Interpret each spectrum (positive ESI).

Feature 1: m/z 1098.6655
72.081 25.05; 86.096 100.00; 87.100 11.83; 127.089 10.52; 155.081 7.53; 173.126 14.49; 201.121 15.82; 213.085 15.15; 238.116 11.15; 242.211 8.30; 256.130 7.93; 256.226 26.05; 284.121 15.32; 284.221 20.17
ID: Fragments with one fitting formula: 86.096 C5H12N+, 72.081 C4H10N+. Possible markers: 86.096 (leucine or isoleucine immonium). No formula scored well. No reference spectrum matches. It comes off at 145 s.

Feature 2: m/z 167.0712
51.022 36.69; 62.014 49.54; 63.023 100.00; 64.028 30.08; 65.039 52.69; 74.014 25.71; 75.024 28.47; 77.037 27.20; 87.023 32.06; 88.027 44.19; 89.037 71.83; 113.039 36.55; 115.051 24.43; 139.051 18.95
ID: Precursor loses 3 H2O to 113.039. Fragments with one fitting formula: 65.039 C5H5+, 63.023 C5H3+. Tentative formulas, best first: C9H11O3+ (score 0.43, explains 71%). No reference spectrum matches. It comes off at 106 s.

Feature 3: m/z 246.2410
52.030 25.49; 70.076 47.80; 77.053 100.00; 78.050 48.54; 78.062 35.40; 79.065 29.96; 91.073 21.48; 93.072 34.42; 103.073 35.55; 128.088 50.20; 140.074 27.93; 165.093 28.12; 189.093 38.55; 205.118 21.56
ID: Ion formula probably C14H32NO2+. A better scan would help confirm this. Some main peaks are unassigned, so the spectrum may be mixed. It comes off at 102 s.

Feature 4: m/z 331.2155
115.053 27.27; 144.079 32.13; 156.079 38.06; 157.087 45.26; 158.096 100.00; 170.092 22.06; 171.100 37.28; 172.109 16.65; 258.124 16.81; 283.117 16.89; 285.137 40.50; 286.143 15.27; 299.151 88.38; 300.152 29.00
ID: Tentatively CN1C(=CC2=[N+](C)c3ccccc3C2(C)C)C(C)(C)c2ccccc21 (C23H27N2, [M]+). Some main peaks are unassigned, so the spectrum may be mixed. It comes off at 109 s.

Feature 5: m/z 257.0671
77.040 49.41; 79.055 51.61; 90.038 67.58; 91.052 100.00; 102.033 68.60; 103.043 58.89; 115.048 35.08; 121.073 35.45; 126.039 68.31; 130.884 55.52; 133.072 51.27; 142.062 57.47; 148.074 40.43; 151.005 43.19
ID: Ion formula C15H10N2NaO+; adduct and structure open. Another ion of the same compound would help confirm this. Some main peaks are unassigned, so the spectrum may be mixed. It comes off at 105 s.

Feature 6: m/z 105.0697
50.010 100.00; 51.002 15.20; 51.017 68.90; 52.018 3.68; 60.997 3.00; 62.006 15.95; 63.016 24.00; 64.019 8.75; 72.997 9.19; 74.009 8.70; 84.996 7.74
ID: Ion formula C8H9+; adduct and structure open. Some main peaks are unassigned, so the spectrum may be mixed. It comes off at 120 s.

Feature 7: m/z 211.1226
51.022 100.00 = C4H3+ (C10H12N2 lost); 52.029 35.72; 63.022 29.20 = C5H3+ (C9H12N2 lost); 65.039 49.98 = C5H5+ (C9H10N2 lost); 66.045 18.47; 77.038 81.79 = C6H5+ (C8H10N2 lost); 91.055 67.43 = C7H7+ (C7H8N2 lost); 115.054 32.62 = C9H7+ (C5H8N2 lost); 118.060 21.70; 128.062 32.40; 139.052 24.27; 140.050 34.06 = C10H6N+ (C4H9N lost); 166.065 19.60 = C12H8N+ (C2H7N lost); 167.073 38.96
ID: Ion C14H15N2+, likely [M+H]+ of C14H14N2; structure open. Estimated probability 0.87. It comes off at 112 s.
Structure candidates for C14H14N2 [M+H]+, most likely first: N,N-diphenylaziridin-1-amine, c1ccc(N(c2ccccc2)N2CC2)cc1: 0.07; 2-ethenyl-1,1-diphenylhydrazine, C=CNN(c1ccccc1)c1ccccc1: 0.05; not listed: 0.88

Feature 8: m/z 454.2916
55.054 38.60 = C4H7+; 57.033 40.55 = C3H5O+; 57.069 100.00 = C4H9+; 58.072 8.60; 62.059 19.21 = C2H8NO+; 63.063 9.27; 67.054 15.81 = C5H7+; 71.084 12.16 = C5H11+; 81.030 7.87; 95.085 12.13 = C7H11+; 98.985 34.57 = H4O4P+; 196.098 9.02 = C10H14NO3+; 238.055 12.51; 322.193 9.16
ID: Likely the lipid LPE 16:0 (C21H44NO7P, [M+H]+). A better scan would help confirm this. Estimated probability 0.77. It comes off at 136 s.

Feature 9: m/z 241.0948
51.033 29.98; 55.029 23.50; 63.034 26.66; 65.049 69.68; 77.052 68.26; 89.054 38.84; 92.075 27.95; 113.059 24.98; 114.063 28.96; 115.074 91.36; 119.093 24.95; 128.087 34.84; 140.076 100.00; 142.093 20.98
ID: Ion formula probably C14H13N2O2+. A better scan would help confirm this. Some main peaks are unassigned, so the spectrum may be mixed. It comes off at 103 s.

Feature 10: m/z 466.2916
55.055 100.00 = C4H7+; 57.033 41.46 = C3H5O+; 57.068 22.35 = C4H9+; 58.068 12.90; 62.058 47.19 = C2H8NO+; 67.053 32.96 = C5H7+; 69.068 29.61 = C5H9+; 79.054 13.87 = C6H7+; 81.070 37.21 = C6H9+; 83.084 16.26 = C6H11+; 93.069 33.96 = C7H9+; 98.982 30.40; 109.095 14.72; 158.097 10.60 = C11H12N+
ID: Ion C22H45NO7P+, likely [M+H]+ of C22H44NO7P; structure open. Likely class: Glycerophospholipids. Estimated probability 0.79. It comes off at 135 s.

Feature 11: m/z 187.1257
53.037 12.70 = C4H5+ (C5H14N2S lost); 55.055 33.37 = C4H7+ (C5H12N2S lost); 56.047 12.15; 56.060 12.83; 71.059 9.23 = C3H7N2+ (C6H12S lost); 71.991 47.34 = C2H2NS+ (C7H17N lost); 72.091 5.62; 72.996 100.00; 73.997 18.25; 74.990 9.06; 88.020 37.65 = C3H6NS+ (C6H13N lost); 90.019 9.12; 101.034 11.61; 106.061 5.21
ID: Ion C9H19N2S+, likely [M+H]+ of C9H18N2S; structure open. Estimated probability 0.88. It comes off at 110 s.

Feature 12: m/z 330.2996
56.050 30.32 = C3H6N+; 57.070 21.63 = C4H9+; 58.065 44.14 = C3H8N+; 67.054 33.54 = C5H7+; 70.065 67.77 = C4H8N+; 87.042 100.00 = C4H7O2+; 88.076 19.20 = C4H10NO+; 102.087 38.75; 130.064 21.20; 135.048 11.76; 156.074 28.52; 185.017 19.26; 194.089 24.80; 208.108 16.39
ID: Ion formula probably C19H40NO3+. Estimated probability 0.87. It comes off at 139 s.

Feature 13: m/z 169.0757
61.008 10.00; 63.022 100.00 = C5H3+ (C6H6N2 lost); 65.038 45.90 = C5H5+ (C6H4N2 lost); 66.031 12.11; 72.041 20.53; 75.022 22.78; 77.036 26.12; 88.029 17.36; 89.037 56.20 = C7H5+ (C4H4N2 lost); 90.038 11.60; 101.041 11.90; 102.042 13.16; 115.052 31.84 = C9H7+ (C2H2N2 lost); 140.046 26.22
ID: Tentatively Norharman, c1ccc2c(c1)[nH]c1cnccc12 (C11H8N2, [M+H]+). Estimated probability 0.51. It comes off at 100 s.
Structure candidates for C11H8N2 [M+H]+, most likely first: Norharman, c1ccc2c(c1)[nH]c1cnccc12: 0.51; C1=Cc2c[nH]c3cccc(c23)C=N1: 0.04; not listed: 0.45

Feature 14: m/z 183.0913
51.023 95.61 = C4H3+ (C8H8N2 lost); 53.038 49.51 = C4H5+ (C8H6N2 lost); 63.022 100.00 = C5H3+ (C7H8N2 lost); 77.036 94.34; 80.049 57.18 = C5H6N+ (C7H5N lost); 89.039 78.61 = C7H5+ (C5H6N2 lost); 99.020 29.61; 101.037 42.65 = C8H5+ (C4H6N2 lost); 102.045 39.16; 113.041 39.40; 127.052 45.34; 128.051 34.94; 138.042 30.98; 140.046 64.40
ID: Ion C12H11N2+, likely [M+H]+ of C12H10N2; structure open. A better scan would help confirm this. Estimated probability 0.92. It comes off at 108 s.
Structure candidates for C12H10N2 [M+H]+, most likely first: 5,10-dihydrophenazine, c1ccc2c(c1)Nc1ccccc1N2: 0.07; 9H-carbazol-3-amine, Nc1ccc2[nH]c3ccccc3c2c1: 0.05; not listed: 0.88

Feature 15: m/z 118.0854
50.015 34.33; 51.022 100.00 = C4H3+ (CH9NO2 lost); 53.004 6.10; 56.048 10.89; 58.063 17.80 = C3H8N+ (C2H4O2 lost); 61.005 16.55; 61.014 5.47; 62.013 42.97; 62.928 3.35; 63.022 31.03; 64.924 3.34; 65.038 14.16 = C5H5+ (2 H2O + NH3 lost); 75.014 2.91; 77.034 21.44
ID: Ion formula probably C5H12NO2+. Estimated probability 0.67. It comes off at 100 s.

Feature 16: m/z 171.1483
50.014 46.78; 51.023 100.00 = C4H3+ (C5H16N2O lost); 52.015 25.78; 52.025 19.35; 53.037 44.26 = C4H5+ (C5H14N2O lost); 53.938 18.01; 55.053 34.81 = C4H7+ (C5H12N2O lost); 55.934 39.72; 65.038 27.10 = C5H5+ (C4H14N2O lost); 76.016 60.99; 76.030 28.08; 102.044 36.74; 115.052 22.77; 129.034 16.69
ID: Ion C9H19N2O+, likely [M+H]+ of C9H18N2O; structure open. A better scan would help confirm this. Estimated probability 0.86. It comes off at 98 s.

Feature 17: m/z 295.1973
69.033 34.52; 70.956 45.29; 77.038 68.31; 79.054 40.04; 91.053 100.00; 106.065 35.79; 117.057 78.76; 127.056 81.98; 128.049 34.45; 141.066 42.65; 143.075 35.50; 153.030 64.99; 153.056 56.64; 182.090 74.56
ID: Fragments with one fitting formula: 106.065 C7H8N+, 79.054 C6H7+. No formula scored well. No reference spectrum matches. It comes off at 101 s.

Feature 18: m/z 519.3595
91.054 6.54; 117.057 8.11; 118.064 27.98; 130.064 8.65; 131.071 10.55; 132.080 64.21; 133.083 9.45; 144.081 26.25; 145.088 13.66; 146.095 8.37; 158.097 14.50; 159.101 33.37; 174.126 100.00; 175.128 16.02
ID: Fragments with one fitting formula: 144.081 C10H10N+. No formula scored well. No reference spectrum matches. It comes off at 170 s.

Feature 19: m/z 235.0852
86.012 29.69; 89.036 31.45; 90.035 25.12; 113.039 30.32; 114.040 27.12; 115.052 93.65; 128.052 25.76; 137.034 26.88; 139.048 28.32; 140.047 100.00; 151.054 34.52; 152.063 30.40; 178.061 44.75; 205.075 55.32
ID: Ion formula C15H11N2O+; adduct and structure open. A better scan would help confirm this. Some main peaks are unassigned, so the spectrum may be mixed. It comes off at 105 s.

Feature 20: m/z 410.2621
55.054 85.94 = C4H7+; 65.037 16.35 = C5H5+; 92.047 15.20; 93.056 68.55; 107.059 55.27 = C6H7N2+; 108.066 14.97; 167.071 100.00; 168.080 48.24 = C12H10N+; 169.085 29.91; 183.091 22.08 = C12H11N2+; 184.099 81.54; 193.075 30.83 = C13H9N2+; 194.083 48.36; 200.050 47.46
ID: Ion formula probably C25H36N3S+. Estimated probability 0.78. It comes off at 172 s.

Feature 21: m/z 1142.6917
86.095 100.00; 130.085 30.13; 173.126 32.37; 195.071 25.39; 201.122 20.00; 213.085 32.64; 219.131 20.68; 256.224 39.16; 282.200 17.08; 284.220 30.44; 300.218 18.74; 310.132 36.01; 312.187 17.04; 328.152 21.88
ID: Fragments with one fitting formula: 86.095 C5H12N+. Possible markers: 86.095 (leucine or isoleucine immonium). No formula scored well. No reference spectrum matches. It comes off at 139 s.

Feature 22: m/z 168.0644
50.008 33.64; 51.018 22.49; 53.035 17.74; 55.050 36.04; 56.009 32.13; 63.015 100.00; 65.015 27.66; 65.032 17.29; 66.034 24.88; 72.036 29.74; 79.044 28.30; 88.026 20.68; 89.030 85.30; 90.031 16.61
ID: Ion formula probably C8H10NO3+. Some main peaks are unassigned, so the spectrum may be mixed. It comes off at 97 s.

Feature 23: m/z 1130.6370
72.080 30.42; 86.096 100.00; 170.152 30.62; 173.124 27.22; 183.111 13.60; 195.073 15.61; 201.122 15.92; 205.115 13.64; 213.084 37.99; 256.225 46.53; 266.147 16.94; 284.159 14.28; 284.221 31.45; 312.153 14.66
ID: Fragments with one fitting formula: 86.096 C5H12N+, 72.080 C4H10N+. Possible markers: 86.096 (leucine or isoleucine immonium). No formula scored well. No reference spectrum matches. It comes off at 149 s.

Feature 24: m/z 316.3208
55.056 59.03 = C4H7+; 57.070 100.00 = C4H9+; 58.071 18.44; 60.041 6.68; 66.045 12.62; 70.064 40.04 = C4H8N+; 71.070 18.07; 79.055 7.93 = C6H7+; 88.072 5.97; 96.008 5.71; 117.068 5.48; 167.076 6.57; 233.104 6.30; 244.102 7.47
ID: Tentatively 2-[2-hydroxyethyl(pentadecyl)amino]ethanol, CCCCCCCCCCCCCCCN(CCO)CCO or a related isomer (C19H41NO2, [M+H]+). Estimated probability 0.52. It comes off at 140 s.
Structure candidates for C19H41NO2 [M+H]+, most likely first: 2-[2-hydroxyethyl(pentadecyl)amino]ethanol, CCCCCCCCCCCCCCCN(CCO)CCO: 0.52; not listed: 0.48

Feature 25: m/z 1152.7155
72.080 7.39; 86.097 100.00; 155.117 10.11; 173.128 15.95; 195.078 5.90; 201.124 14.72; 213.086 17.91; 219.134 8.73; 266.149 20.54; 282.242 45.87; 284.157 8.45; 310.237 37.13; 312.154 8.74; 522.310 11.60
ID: Fragments with one fitting formula: 86.097 C5H12N+, 72.080 C4H10N+. Possible markers: 86.097 (leucine or isoleucine immonium). No formula scored well. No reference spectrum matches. It comes off at 163 s.

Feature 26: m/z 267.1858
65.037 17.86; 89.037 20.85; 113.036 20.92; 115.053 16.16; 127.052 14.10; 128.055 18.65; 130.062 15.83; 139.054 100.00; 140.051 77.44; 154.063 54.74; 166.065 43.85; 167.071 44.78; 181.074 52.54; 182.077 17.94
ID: Probably not a sample metabolite as such: calcium adduct ion, CaC14H29NO+. Estimated probability 0.55. It comes off at 107 s.

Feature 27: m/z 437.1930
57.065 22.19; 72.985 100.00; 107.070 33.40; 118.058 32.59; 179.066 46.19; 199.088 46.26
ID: Ion formula probably C24H30NaO6+. A better scan would help confirm this. Some main peaks are unassigned, so the spectrum may be mixed. It comes off at 133 s.

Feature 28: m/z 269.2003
53.038 17.81 = C4H5+; 66.047 22.90; 77.037 8.94 = C6H5+ phenyl; 80.049 69.09 = C5H6N+ (C13H19N lost); 81.052 9.00; 90.035 10.68 = C6H4N+ (C12H21N lost); 92.055 10.36; 93.057 36.72; 107.060 100.00 = C6H7N2+ (C12H18 lost); 118.063 15.56; 127.051 10.05; 139.051 22.91; 167.071 19.92; 168.076 8.92
ID: [M+H]+ of C18H24N2, probably 6PPD, CC(C)CC(C)Nc1ccc(Nc2ccccc2)cc1. Estimated probability 0.86. It comes off at 114 s.
Structure candidates for C18H24N2 [M+H]+, most likely first: 6PPD, CC(C)CC(C)Nc1ccc(Nc2ccccc2)cc1: 0.86; 4-N-hexan-2-yl-1-N-phenylbenzene-1,4-diamine, CCCCC(C)Nc1ccc(Nc2ccccc2)cc1: 0.04; not listed: 0.10

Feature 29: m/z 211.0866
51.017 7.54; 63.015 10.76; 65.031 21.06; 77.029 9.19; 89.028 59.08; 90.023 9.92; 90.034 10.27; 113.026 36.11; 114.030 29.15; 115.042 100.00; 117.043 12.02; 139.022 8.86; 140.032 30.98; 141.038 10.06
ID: Ion formula probably C13H11N2O+. A better scan would help confirm this. Some main peaks are unassigned, so the spectrum may be mixed. It comes off at 120 s.

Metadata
Organism or sample type: Antarctic bacteria
MS platform: Agilent QTOF
Medium: M2
Data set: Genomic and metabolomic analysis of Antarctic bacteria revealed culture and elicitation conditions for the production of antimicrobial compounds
